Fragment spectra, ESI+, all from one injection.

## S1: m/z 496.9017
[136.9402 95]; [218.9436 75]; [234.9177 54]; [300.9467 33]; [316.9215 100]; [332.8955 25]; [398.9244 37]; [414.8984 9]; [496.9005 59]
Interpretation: Likely inorganic or metal-containing ion. (p = 0.80). tR 25 s.

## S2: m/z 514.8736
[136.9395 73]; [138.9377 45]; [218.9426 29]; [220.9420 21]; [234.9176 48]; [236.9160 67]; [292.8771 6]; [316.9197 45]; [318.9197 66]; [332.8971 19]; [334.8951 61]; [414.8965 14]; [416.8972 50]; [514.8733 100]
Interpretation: Likely inorganic or metal-containing ion. (p = 0.80). tR 25 s.

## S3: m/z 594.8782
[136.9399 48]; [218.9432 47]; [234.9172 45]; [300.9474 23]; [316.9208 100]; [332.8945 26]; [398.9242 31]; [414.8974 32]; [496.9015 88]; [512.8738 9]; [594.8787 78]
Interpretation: Likely inorganic or metal-containing ion. (p = 0.80). tR 25 s.

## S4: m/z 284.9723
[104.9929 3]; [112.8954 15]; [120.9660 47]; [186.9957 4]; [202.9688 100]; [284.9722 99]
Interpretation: Likely inorganic or metal-containing ion. (p = 0.80). tR 27 s.

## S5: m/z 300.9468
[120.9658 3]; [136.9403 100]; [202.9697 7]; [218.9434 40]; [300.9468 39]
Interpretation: Likely inorganic or metal-containing ion. (p = 0.80). tR 27 s.

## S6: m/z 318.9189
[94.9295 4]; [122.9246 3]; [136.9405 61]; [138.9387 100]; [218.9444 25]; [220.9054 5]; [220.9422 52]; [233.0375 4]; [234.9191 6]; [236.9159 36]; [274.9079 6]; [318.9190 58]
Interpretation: Likely inorganic or metal-containing ion. (p = 0.80). tR 27 s.

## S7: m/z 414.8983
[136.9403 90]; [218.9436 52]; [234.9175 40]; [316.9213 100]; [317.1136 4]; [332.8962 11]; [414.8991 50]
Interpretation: Likely inorganic or metal-containing ion. (p = 0.80). tR 27 s.

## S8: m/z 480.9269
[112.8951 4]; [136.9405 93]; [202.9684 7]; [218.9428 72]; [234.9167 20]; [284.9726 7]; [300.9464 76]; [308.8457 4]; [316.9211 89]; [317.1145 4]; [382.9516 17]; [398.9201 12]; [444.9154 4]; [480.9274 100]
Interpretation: Likely inorganic or metal-containing ion. (p = 0.80). tR 28 s.

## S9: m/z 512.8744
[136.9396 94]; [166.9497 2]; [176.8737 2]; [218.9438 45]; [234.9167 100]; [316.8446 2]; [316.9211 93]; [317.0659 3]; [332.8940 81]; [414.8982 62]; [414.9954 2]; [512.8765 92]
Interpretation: Likely inorganic or metal-containing ion. (p = 0.80). tR 28 s.

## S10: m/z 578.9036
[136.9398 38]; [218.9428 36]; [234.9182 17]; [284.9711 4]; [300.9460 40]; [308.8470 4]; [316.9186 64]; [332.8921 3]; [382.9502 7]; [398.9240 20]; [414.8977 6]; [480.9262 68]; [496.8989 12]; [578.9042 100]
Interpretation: Likely inorganic or metal-containing ion. (p = 0.80). tR 28 s.

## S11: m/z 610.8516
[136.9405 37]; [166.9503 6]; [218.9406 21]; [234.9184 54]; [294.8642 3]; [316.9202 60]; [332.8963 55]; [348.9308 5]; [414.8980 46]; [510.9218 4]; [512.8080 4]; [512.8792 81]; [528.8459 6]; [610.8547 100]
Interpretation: Likely inorganic or metal-containing ion. (p = 0.80). tR 28 s.

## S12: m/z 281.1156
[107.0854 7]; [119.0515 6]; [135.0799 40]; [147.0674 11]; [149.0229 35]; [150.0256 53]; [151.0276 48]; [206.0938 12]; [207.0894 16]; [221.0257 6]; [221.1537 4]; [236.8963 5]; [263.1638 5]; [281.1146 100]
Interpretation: Tentative composition C13H17N2O5+. The call may need more than this one scan. (p = 0.72). tR 32 s.
Annotated peaks: m/z 107.0854 C8H11+; m/z 135.0799 C9H11O+; m/z 147.0674 C9H9NO+•; m/z 149.0229 C8H5O3+; m/z 206.0938 C12H14O3+•; m/z 207.0894 C11H13NO3+•; m/z 281.1146 C13H17N2O5+ (precursor)
Ranked candidates for C13H16N2O5 [M+H]+: H-phe-asp-oh, NC(Cc1ccccc1)C(=O)NC(CC(=O)O)C(=O)O (0.46); something else (0.54)

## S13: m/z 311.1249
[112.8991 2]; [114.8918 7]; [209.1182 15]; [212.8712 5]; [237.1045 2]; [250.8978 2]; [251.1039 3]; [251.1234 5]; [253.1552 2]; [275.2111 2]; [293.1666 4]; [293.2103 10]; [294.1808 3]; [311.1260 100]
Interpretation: Neutral losses: C2H4O2 to 251.1039. No formula scored well. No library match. tR 32 s.

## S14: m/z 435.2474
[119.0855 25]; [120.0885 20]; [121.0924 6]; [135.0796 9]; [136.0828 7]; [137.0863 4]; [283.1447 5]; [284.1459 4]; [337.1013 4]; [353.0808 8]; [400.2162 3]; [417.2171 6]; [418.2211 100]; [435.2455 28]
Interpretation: Neutral losses: NH3 to 418.2211. Low-mass fragments fit 119.0855 C9H11+. No formula scored well. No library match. tR 37 s.

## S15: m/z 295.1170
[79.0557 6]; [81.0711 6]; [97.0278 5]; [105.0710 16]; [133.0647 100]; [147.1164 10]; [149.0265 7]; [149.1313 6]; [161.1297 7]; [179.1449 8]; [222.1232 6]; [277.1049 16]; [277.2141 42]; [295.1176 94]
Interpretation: Neutral losses: H2O to 277.1049, C6H10O5 to 133.0647. Low-mass fragments fit 147.1164 C11H15+. No formula scored well. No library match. tR 42 s.

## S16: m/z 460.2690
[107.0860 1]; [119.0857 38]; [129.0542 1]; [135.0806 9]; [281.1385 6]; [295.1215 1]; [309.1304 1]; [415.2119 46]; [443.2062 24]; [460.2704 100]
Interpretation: Tentative composition C26H38NO6+. (p = 0.59). tR 43 s.
Annotated peaks: m/z 119.0857 C9H11+; m/z 135.0806 C9H11O+; m/z 281.1385 C15H21O5+; m/z 415.2119 C24H31O6+ (loss of C2H7N); m/z 460.2704 C26H38NO6+ (precursor)

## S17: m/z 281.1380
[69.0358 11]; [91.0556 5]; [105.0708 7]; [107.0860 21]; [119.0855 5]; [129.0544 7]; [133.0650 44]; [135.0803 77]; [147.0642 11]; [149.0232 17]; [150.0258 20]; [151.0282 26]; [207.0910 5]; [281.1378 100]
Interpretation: C15H21O5+; most likely C15H20O5 as [M+H]+. No structure assigned. (p = 0.75). tR 44 s.
Annotated peaks: m/z 105.0708 C8H9+; m/z 107.0860 C8H11+; m/z 119.0855 C9H11+; m/z 129.0544 C6H9O3+; m/z 133.0650 C9H9O+; m/z 135.0803 C9H11O+; m/z 147.0642 C6H11O4+; m/z 149.0232 C8H5O3+; m/z 281.1378 C15H21O5+ (precursor)

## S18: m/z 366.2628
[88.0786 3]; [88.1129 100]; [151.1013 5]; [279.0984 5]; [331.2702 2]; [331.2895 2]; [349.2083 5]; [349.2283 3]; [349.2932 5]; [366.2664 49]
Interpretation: Low-mass fragments fit 88.1129 C5H14N+. Tentative formulas, best first: C21H36NO4+, score 0.32. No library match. tR 47 s.

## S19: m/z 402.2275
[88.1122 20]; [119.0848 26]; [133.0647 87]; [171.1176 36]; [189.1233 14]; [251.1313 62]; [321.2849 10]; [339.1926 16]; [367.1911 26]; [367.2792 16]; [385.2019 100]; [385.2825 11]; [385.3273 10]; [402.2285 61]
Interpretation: Tentative composition C23H32NO5+. (p = 0.54). tR 47 s.
Annotated peaks: m/z 88.1122 C5H14N+; m/z 119.0848 C9H11+; m/z 133.0647 C9H9O+; m/z 171.1176 C13H15+; m/z 251.1313 C17H17NO+•; m/z 367.1911 C23H27O4+ (loss of H2O + NH3); m/z 385.2019 C23H29O5+ (loss of NH3); m/z 402.2285 C23H32NO5+ (precursor)
Ranked candidates for C23H28O5 [M+NH4]+: CC12CCC(=O)CC1=CC(C(=O)O)C1C2=CCC2(C)C1CCC21CCC(=O)O1 (0.09); CC12CCC(=O)C=C1CC1C(=O)OC23CCC2(C)C(CCC24CCC(=O)O4)C13 (0.06); something else (0.85)

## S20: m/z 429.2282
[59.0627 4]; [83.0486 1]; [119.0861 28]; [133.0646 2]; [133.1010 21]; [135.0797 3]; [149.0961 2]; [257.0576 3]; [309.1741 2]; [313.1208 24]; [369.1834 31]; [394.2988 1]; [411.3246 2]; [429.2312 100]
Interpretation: Low-mass fragments fit 133.1010 C10H13+, 119.0861 C9H11+. Tentative formulas, best first: C26H29N4O2+, score 0.29. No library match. tR 50 s.

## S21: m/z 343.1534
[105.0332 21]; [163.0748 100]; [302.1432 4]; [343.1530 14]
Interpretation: [M+H]+ of C20H22O5; best candidate, uncertain: Di(propylene glycol) dibenzoate, CC(COCC(C)OC(=O)c1ccccc1)OC(=O)c1ccccc1. Class: Benzene and substituted derivatives. (p = 0.69). tR 55 s.
Annotated peaks: m/z 105.0332 C7H5O+; m/z 163.0748 C10H11O2+; m/z 343.1530 C20H23O5+ (precursor)
Ranked candidates for C20H22O5 [M+H]+: Di(propylene glycol) dibenzoate, CC(COCC(C)OC(=O)c1ccccc1)OC(=O)c1ccccc1 (0.69); 2-(2-benzoyloxypropoxy)propyl benzoate, CC(COC(=O)c1ccccc1)OCC(C)OC(=O)c1ccccc1 (0.09); 3-(3-benzoyloxypropoxy)propyl benzoate, O=C(OCCCOCCCOC(=O)c1ccccc1)c1ccccc1 (0.08); 2-(1-benzoyloxypropan-2-yloxy)propyl benzoate, CC(COC(=O)c1ccccc1)OC(C)COC(=O)c1ccccc1 (0.08); something else (0.06)

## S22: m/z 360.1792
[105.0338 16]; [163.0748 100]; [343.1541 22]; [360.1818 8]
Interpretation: [M+NH4]+ of C20H22O5; a weak lead is Di(propylene glycol) dibenzoate, CC(COCC(C)OC(=O)c1ccccc1)OC(=O)c1ccccc1 or something close to it. (p = 0.58). tR 55 s.
Annotated peaks: m/z 105.0338 C7H5O+; m/z 163.0748 C10H11O2+; m/z 343.1541 C20H23O5+ (loss of NH3); m/z 360.1818 C20H26NO5+ (precursor)
Ranked candidates for C20H22O5 [M+NH4]+: Di(propylene glycol) dibenzoate, CC(COCC(C)OC(=O)c1ccccc1)OC(=O)c1ccccc1 (0.40); 3-(3-benzoyloxypropoxy)propyl benzoate, O=C(OCCCOCCCOC(=O)c1ccccc1)c1ccccc1 (0.08); 2-(2-benzoyloxypropoxy)propyl benzoate, CC(COC(=O)c1ccccc1)OCC(C)OC(=O)c1ccccc1 (0.04); 2-(1-benzoyloxypropan-2-yloxy)propyl benzoate, CC(COC(=O)c1ccccc1)OC(C)COC(=O)c1ccccc1 (0.03); something else (0.45)

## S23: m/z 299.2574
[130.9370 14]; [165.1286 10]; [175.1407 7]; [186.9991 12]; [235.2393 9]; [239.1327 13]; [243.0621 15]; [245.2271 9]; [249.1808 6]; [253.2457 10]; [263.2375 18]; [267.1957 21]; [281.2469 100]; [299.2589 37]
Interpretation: Neutral losses: H2O to 281.2469. Tentative formulas, best first: C18H35O3+, score 0.90. Under C18H35O3+: fragments: 281.2469 C18H33O2+, 263.2375 C18H31O+, 245.2271 C18H29+. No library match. tR 57 s.

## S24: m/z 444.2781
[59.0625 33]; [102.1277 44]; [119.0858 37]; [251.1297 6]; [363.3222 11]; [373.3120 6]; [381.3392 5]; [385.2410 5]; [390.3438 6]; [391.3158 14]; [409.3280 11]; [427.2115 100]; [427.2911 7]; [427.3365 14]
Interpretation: Low-mass fragments fit 119.0858 C9H11+, 102.1277 C6H16N+. No formula scored well. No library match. tR 58 s.

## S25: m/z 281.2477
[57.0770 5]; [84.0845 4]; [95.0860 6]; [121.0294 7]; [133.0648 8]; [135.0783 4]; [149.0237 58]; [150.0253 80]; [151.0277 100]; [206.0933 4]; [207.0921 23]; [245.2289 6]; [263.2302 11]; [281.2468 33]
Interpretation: Tentative composition C18H33O2+. This ion alone may not settle the call. Much of the strong signal is not assigned to this ion. tR 62 s.

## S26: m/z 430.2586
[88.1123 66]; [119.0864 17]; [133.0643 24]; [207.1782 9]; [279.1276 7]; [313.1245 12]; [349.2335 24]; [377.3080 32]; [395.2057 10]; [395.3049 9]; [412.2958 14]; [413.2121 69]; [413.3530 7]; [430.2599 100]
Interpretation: Low-mass fragments fit 119.0864 C9H11+, 88.1123 C5H14N+. No formula scored well. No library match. tR 63 s.

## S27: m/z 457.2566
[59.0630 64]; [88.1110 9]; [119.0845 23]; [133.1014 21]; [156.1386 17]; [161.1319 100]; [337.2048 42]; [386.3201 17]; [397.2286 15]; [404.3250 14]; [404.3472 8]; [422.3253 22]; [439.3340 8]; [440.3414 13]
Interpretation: Low-mass fragments fit 161.1319 C12H17+, 156.1386 C9H18NO+, 133.1014 C10H13+, 88.1110 C5H14N+. No formula scored well. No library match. tR 64 s.

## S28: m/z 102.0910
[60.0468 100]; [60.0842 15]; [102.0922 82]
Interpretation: Tentative composition C5H12NO+. tR 65 s.

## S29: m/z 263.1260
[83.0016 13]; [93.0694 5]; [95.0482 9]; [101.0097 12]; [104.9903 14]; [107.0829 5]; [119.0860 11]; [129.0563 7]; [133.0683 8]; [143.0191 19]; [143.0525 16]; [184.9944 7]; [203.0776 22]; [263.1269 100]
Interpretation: Tentative composition C15H19O4+. The call may need more than this one scan. tR 67 s.

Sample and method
Method: positive mode
Run type: pooled QC
Study: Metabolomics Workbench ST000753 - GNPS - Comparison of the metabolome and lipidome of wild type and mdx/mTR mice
